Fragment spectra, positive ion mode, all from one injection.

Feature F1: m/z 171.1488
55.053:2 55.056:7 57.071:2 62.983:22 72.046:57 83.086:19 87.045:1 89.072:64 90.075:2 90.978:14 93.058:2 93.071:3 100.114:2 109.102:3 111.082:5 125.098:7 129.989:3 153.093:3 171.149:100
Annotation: Likely 3-Cyclohexyl-1,1-dimethylurea, CN(C)C(=O)NC1CCCCC1 (C9H18N2O, [M+H]+). Observed at 704 s.
Peak assignments: m/z 55.056 C4H7+ (C5H12N2O lost) | m/z 72.046 C3H6NO+ (C6H13N lost) | m/z 83.086 C6H11+ (C3H8N2O lost) | m/z 89.072 C3H9N2O+ (C6H10 lost) | m/z 93.071 C7H9+ (C2H10N2O lost) | m/z 109.102 C8H13+ (CH6N2O lost) | m/z 111.082 C7H11O+ (C2H8N2 lost) | m/z 125.098 C8H13O+ (CH6N2 lost) | m/z 171.149 C9H19N2O+ (precursor)
Ranked candidates for C9H18N2O [M+H]+: 3-Cyclohexyl-1,1-dimethylurea, CN(C)C(=O)NC1CCCCC1 0.71 | not listed 0.29

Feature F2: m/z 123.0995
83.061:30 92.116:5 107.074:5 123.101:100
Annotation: Tentative composition C8H12N+. The selected precursor is its M+1 isotope peak. Observed at 704 s.

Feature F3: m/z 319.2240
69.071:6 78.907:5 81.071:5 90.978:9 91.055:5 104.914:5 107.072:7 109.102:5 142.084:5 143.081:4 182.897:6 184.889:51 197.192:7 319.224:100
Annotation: Composition C18H32NaO3+; not identified further. Another ion of the same compound would help confirm this. Observed at 705 s.

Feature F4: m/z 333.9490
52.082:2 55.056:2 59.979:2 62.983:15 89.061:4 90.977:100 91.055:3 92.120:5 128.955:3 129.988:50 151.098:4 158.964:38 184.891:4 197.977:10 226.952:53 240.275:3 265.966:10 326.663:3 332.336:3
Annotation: Likely inorganic or metal-containing ion. Observed at 705 s.

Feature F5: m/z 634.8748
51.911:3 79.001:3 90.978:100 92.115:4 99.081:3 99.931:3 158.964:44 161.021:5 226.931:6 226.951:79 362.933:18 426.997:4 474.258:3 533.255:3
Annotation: Likely inorganic or metal-containing ion. Observed at 705 s.

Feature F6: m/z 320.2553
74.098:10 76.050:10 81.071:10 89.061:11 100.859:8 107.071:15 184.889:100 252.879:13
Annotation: By mass alone: 89.061 C4H9O2+, 81.071 C6H9+, 74.098 C4H12N+. Observed at 705 s.

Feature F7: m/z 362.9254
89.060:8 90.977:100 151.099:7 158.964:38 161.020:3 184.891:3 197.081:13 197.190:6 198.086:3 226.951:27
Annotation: Probably not a sample metabolite as such: salt cluster ion, C5H5O10Na6+. Observed at 706 s.

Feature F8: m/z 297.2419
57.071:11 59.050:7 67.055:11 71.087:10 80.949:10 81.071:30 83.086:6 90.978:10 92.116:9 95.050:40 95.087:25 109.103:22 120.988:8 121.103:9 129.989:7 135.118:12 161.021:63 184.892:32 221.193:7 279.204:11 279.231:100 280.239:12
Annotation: Ion C18H33O3+, likely [M+H]+ of C18H32O3; structure open. Observed at 706 s.
Peak assignments: m/z 57.071 C4H9+ | m/z 59.050 C3H7O+ | m/z 67.055 C5H7+ | m/z 71.087 C5H11+ | m/z 81.071 C6H9+ | m/z 83.086 C6H11+ | m/z 95.050 C6H7O+ | m/z 95.087 C7H11+ | m/z 109.103 C8H13+ (C10H20O3 lost) | m/z 121.103 C9H13+ (C9H20O3 lost) | m/z 135.118 C10H15+ (C8H18O3 lost) | m/z 221.193 C15H25O+ (C3H8O2 lost) | m/z 279.231 C18H31O2+ (H2O lost)

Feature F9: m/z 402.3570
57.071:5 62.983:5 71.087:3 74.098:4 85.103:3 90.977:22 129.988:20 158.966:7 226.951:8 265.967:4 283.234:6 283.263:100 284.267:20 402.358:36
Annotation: Tentative composition C23H48NO4+. Observed at 706 s.
Peak assignments: m/z 57.071 C4H9+ | m/z 283.263 C18H35O2+ (C5H13NO2 lost) | m/z 402.358 C23H48NO4+ (precursor)
Ranked candidates: 2-hexadecanoyloxyethyl-bis(2-hydroxyethyl)-methylazanium, CCCCCCCCCCCCCCCC(=O)OCC[N+](C)(CCO)CCO as [M]+ 0.37 | 2-(2-prop-2-enoxyethoxy)ethyl hexadecanoate, C=CCOCCOCCOC(=O)CCCCCCCCCCCCCCC as [M+NH4]+ 0.04 | not listed 0.59

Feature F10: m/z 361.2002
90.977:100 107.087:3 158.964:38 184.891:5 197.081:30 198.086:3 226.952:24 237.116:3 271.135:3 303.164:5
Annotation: Tentative composition C21H29O5+. The call may need more than this one scan. Much of the strong signal is not assigned to this ion. Observed at 706 s.

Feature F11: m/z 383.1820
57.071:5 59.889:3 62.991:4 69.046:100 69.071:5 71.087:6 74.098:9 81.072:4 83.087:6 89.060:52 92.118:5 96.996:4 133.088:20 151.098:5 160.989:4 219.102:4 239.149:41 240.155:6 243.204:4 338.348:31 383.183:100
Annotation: By mass alone: 89.060 C4H9O2+, 83.087 C6H11+, 74.098 C4H12N+, 71.087 C5H11+, 69.046 C3H5N2+, 57.071 C4H9+. Often a marker: 89.060 (polyethylene glycol unit); isomers are possible. Formula candidates: C18H27N2O7+, score 0.16. Observed at 706 s.

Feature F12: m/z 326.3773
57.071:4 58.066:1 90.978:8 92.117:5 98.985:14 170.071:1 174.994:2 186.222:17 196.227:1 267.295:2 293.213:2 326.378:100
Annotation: [M]+ of C22H48N; probably Didecyl-dimethylammonium, CCCCCCCCCC[N+](C)(C)CCCCCCCCCC or a near isomer. Observed at 707 s.

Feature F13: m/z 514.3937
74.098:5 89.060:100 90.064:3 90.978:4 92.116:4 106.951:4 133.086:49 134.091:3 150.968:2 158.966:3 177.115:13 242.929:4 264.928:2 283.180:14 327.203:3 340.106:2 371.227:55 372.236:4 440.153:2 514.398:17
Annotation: Tentatively CCCCCCCCCOCCOCCOCCOCCOCCOCCOCCOCCO (C25H52O9, [M+NH4]+). Class: Organooxygen compounds. This scan alone may not settle the call. Observed at 707 s.
Peak assignments: m/z 89.060 C4H9O2+ | m/z 133.086 C6H13O3+ | m/z 371.227 C16H35O9+ (C9H21N lost) | m/z 514.398 C25H56NO9+ (precursor)
Ranked candidates for C25H52O9 [M+NH4]+: CCCCCCCCCOCCOCCOCCOCCOCCOCCOCCOCCO 0.58 | not listed 0.42

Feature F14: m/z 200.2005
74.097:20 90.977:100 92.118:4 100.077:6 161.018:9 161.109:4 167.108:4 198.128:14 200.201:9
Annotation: Composition C12H26NO+; not identified further. Another ion of the same compound would help confirm this. Much of the strong signal is not assigned to this ion. Observed at 707 s.

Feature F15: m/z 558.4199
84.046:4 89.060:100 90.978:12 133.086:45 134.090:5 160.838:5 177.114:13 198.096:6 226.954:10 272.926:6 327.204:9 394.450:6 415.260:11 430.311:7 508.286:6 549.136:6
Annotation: Tentative composition C27H60NO10+. Another ion of the same compound would help confirm this. Observed at 708 s.
Peak assignments: m/z 84.046 C4H6NO+ | m/z 89.060 C4H9O2+ | m/z 133.086 C6H13O3+ | m/z 177.114 C8H17O4+ | m/z 327.204 C14H31O8+

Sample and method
Organism listed for the study: Law enforcement seizures, Powder
Run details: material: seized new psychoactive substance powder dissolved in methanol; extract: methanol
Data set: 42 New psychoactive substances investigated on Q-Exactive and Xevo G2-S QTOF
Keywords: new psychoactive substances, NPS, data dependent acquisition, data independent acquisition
